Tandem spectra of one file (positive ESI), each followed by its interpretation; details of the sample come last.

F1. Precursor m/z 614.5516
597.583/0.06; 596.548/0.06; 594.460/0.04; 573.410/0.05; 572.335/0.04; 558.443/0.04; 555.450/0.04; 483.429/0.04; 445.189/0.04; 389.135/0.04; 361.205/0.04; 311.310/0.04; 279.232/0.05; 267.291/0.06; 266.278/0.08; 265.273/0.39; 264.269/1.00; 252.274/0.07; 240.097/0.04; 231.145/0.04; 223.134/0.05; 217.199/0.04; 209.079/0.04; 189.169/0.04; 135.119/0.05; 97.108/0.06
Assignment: Probably Cer 40:5;O2, C40H71NO3, as [M+H]+. Confidence 0.75. It comes off at 726 s.
Peak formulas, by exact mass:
- 279.232 C18H31O2+
- 264.269 C18H34N+
- 223.134 C13H19O3+

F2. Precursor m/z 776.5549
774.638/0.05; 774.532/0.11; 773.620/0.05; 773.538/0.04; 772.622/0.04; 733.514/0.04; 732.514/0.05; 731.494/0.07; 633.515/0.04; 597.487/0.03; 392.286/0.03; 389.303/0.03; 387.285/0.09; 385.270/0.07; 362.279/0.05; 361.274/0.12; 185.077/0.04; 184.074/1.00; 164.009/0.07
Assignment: Best ion formula, uncertain: C45H79NO7P+. Class: Glycerophospholipids. Confidence 0.64. It comes off at 753 s.
Peak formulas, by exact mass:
- 731.494 C43H72O7P+
- 361.274 C23H37O3+

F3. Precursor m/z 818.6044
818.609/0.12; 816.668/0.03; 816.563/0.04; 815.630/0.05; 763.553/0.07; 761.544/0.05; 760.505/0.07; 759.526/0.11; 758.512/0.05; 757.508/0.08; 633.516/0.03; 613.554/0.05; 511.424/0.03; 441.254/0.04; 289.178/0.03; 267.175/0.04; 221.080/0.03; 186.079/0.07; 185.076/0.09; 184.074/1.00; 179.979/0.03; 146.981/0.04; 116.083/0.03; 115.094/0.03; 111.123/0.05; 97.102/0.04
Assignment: C48H85NO7P+; most likely C48H84NO7P as [M+H]+. No structure assigned. Class: Glycerophospholipids. Confidence 0.84. It comes off at 730 s.
Peak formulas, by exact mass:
- 818.609 C48H85NO7P+ precursor
- 761.544 C45H78O7P+
- 759.526 C45H76O7P+
- 613.554 C41H73O3+

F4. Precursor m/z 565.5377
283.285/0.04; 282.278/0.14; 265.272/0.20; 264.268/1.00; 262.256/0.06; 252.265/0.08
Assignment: Tentatively the lipid Cer 36:2;O2 (C36H69NO3, [M+H]+). What was isolated is the M+1 isotope of that ion. Confidence 0.67. It comes off at 758 s.

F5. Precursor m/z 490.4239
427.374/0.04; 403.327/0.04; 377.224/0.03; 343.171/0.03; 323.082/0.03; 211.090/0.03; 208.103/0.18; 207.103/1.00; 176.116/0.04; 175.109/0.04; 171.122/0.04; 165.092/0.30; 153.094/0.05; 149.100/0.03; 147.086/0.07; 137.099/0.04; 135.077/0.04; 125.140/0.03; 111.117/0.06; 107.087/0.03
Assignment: Likely alpha-TOCHOPHERYL ACETATE, CC(=O)Oc1c(C)c(C)c2c(c1C)CCC(C)(CCCC(C)CCCC(C)CCCC(C)C)O2 or a close isomer (C31H52O3, [M+NH4]+). This scan alone may not settle the call. Confidence 0.84. It comes off at 742 s.
Peak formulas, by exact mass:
- 207.103 C12H15O3+
- 165.092 C10H13O2+
- 111.117 C8H15+
Structure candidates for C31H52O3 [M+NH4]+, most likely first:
- alpha-TOCHOPHERYL ACETATE, CC(=O)Oc1c(C)c(C)c2c(c1C)CCC(C)(CCCC(C)CCCC(C)CCCC(C)C)O2, p=34%
- C=C(CCCC(C)CCCC(C)CCCC(C)C)CCc1c(C)c(OC(C)=O)c(C)c(C)c1O, p=16%
- CCCCCCCCCCCCCCCCC1(C)CCc2c(C)c(OC(C)=O)c(C)c(C)c2O1, p=11%
- CC(=O)Oc1c(C)c(C)c2c(c1C)CCC(C)(CCCCC(C)CCCC(C)CCC(C)C)O2, p=10%
- CCC(C)CCCC(C)CCCC(C)CCC1(C)CCc2c(C)c(OC(C)=O)c(C)c(C)c2O1, p=4%
- something else, p=25%

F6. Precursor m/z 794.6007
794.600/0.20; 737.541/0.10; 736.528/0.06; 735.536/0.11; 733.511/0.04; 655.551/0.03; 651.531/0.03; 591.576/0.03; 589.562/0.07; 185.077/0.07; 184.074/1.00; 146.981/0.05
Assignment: C46H85NO7P+; most likely C46H84NO7P as [M+H]+. No structure assigned. Class: Glycerophospholipids. This scan alone may not settle the call. Confidence 0.88. It comes off at 743 s.
Peak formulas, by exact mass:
- 794.600 C46H85NO7P+ precursor
- 736.528 C42H75NO7P+
- 735.536 C43H76O7P+

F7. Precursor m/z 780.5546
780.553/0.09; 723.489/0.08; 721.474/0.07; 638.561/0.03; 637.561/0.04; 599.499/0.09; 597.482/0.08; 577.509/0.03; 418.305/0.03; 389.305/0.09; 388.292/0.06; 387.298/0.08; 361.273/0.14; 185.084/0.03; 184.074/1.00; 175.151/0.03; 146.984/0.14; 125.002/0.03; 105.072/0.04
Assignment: Probably PC 36:5, C44H78NO8P, as [M+H]+. Confidence 0.89. It comes off at 754 s.
Peak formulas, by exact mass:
- 780.553 C44H79NO8P+ precursor
- 723.489 C41H72O8P+
- 721.474 C41H70O8P+
- 389.305 C25H41O3+
- 361.273 C23H37O3+
- 146.984 C4H4O4P+

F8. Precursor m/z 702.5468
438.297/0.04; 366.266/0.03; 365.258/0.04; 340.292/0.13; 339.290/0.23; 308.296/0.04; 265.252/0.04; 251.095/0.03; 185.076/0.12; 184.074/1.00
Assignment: Best ion formula, uncertain: C39H77NO7P+. Class: Glycerophospholipids. Confidence 0.79. It comes off at 750 s.
Peak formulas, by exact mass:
- 438.297 C21H45NO6P+
- 339.290 C21H39O3+
- 265.252 C18H33O+

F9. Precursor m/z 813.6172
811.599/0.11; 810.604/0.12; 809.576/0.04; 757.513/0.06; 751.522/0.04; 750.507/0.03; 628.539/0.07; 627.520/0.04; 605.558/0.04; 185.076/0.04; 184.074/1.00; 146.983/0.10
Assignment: Probably PC 38:3, C46H86NO8P, as [M+H]+. What was isolated is the M+1 isotope of that ion. Confidence 0.84. It comes off at 773 s.

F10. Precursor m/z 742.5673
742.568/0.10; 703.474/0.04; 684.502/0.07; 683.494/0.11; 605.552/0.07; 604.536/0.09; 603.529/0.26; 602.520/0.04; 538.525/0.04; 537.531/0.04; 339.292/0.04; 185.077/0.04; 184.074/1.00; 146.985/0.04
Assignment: C42H81NO7P+; most likely C42H80NO7P as [M+H]+. No structure assigned. Class: Glycerophospholipids. Confidence 0.89. It comes off at 755 s.
Peak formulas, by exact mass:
- 605.552 C39H73O4+

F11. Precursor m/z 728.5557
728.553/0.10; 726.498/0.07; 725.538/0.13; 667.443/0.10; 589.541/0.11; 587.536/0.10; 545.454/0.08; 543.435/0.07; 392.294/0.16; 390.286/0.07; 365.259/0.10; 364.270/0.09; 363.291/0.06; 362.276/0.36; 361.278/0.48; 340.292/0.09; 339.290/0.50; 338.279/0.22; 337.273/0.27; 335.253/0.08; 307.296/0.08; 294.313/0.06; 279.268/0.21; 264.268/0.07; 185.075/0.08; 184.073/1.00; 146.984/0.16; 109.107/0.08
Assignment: Best ion formula, uncertain: C41H79NO7P+. Class: Glycerophospholipids. Confidence 0.65. It comes off at 746 s.
Peak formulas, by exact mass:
- 728.553 C41H79NO7P+ precursor
- 587.536 C39H71O3+
- 545.454 C35H61O4+
- 339.290 C21H39O3+
- 338.279 C17H41NO3P+
- 337.273 C21H37O3+
- 294.313 C20H40N+
- 279.268 C19H35O+
- 264.268 C18H34N+
- 146.984 C4H4O4P+

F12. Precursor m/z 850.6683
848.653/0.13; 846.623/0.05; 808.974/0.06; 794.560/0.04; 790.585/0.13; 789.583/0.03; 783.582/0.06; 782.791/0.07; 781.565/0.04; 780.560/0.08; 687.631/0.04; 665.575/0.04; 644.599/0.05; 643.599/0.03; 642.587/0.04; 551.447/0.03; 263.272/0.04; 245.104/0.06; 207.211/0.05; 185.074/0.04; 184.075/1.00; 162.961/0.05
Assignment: Probably PC O-42:5, C50H92NO7P, as [M+H]+. Confidence 0.86. It comes off at 727 s.
Peak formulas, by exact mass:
- 644.599 C42H78NO3+
- 207.211 C15H27+

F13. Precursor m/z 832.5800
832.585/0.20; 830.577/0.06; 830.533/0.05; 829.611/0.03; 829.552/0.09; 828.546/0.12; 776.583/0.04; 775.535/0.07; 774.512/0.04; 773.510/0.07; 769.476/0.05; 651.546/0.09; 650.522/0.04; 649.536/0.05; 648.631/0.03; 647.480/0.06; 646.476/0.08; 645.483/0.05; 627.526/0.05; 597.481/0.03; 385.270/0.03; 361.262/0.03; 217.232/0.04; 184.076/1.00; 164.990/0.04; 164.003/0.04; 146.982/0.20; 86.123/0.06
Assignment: C48H83NO8P+; most likely C48H82NO8P as [M+H]+. No structure assigned. Confidence 0.75. It comes off at 746 s.
Peak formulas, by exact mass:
- 832.585 C48H83NO8P+ precursor
- 774.512 C44H73NO8P+
- 773.510 C45H74O8P+
- 647.480 C39H68O5P+
- 646.476 C35H69NO7P+
- 645.483 C36H70O7P+

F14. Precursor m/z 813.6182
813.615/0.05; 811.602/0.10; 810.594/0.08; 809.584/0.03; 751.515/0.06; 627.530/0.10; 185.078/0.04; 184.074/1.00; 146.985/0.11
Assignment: Tentatively the lipid PC 38:3 (C46H86NO8P, [M+H]+). What was isolated is the M+1 isotope of that ion. Confidence 0.64. It comes off at 738 s.

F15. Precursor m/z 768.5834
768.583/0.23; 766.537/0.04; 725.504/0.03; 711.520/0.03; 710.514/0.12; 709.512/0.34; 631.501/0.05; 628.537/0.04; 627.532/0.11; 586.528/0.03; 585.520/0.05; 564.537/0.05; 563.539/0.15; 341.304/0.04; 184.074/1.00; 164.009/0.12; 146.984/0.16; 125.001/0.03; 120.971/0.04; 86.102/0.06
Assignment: Best ion formula, uncertain: C44H83NO7P+. Class: Glycerophospholipids. This scan alone may not settle the call. Confidence 0.80. It comes off at 745 s.
Peak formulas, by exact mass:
- 768.583 C44H83NO7P+ precursor
- 709.512 C41H74O7P+
- 631.501 C36H72O6P+
- 627.532 C41H71O4+
- 564.537 C36H70NO3+
- 563.539 C37H71O3+
- 146.984 C4H4O4P+

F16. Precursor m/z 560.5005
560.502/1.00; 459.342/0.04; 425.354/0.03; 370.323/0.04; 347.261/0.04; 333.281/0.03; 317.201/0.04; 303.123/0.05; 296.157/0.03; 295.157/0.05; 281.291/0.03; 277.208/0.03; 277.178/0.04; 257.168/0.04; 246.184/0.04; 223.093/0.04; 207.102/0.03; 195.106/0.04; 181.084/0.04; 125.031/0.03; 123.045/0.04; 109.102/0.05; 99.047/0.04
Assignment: Composition C34H67NNaO3+; not identified further. Another ion of the same compound would help confirm this. It comes off at 750 s.

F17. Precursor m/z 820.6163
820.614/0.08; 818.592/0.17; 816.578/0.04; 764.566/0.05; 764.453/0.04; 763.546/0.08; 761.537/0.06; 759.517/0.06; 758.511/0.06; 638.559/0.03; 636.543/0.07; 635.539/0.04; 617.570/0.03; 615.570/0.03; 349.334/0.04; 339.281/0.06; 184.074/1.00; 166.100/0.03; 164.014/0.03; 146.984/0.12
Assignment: Best ion formula, uncertain: C48H87NO7P+. Confidence 0.58. It comes off at 750 s.
Peak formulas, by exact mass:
- 820.614 C48H87NO7P+ precursor
- 636.543 C39H75NO3P+
- 146.984 C4H4O4P+

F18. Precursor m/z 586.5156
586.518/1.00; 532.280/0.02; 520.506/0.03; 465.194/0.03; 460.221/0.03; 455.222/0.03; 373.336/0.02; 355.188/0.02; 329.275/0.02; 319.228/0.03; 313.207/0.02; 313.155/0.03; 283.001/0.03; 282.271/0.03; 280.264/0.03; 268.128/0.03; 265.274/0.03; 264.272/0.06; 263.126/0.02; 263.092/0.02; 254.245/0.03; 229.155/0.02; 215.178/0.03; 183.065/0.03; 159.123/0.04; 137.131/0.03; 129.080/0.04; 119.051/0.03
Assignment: Best ion formula, uncertain: C38H68NO3+. This scan alone may not settle the call. It comes off at 759 s.

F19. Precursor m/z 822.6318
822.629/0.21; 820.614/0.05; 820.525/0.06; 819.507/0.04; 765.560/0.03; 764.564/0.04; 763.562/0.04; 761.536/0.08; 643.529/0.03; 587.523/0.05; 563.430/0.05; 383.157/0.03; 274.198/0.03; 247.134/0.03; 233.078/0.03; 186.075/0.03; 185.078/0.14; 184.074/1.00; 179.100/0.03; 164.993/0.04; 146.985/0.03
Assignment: Probably PC O-40:5, C48H88NO7P, as [M+H]+. This scan alone may not settle the call. Confidence 0.83. It comes off at 762 s.
Peak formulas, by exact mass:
- 822.629 C48H89NO7P+ precursor
- 763.562 C45H80O7P+
- 164.993 C4H6O5P+

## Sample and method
Source: Homo sapiens
Instrument: maXis
Run details: method: Bruker maXis Impact II, C18 reversed-phase LC-MS/MS; clinical group: cystic fibrosis; extract: ethyl acetate and methanol; material: sputum
Dataset: Longitudinal CF Sputum Samples
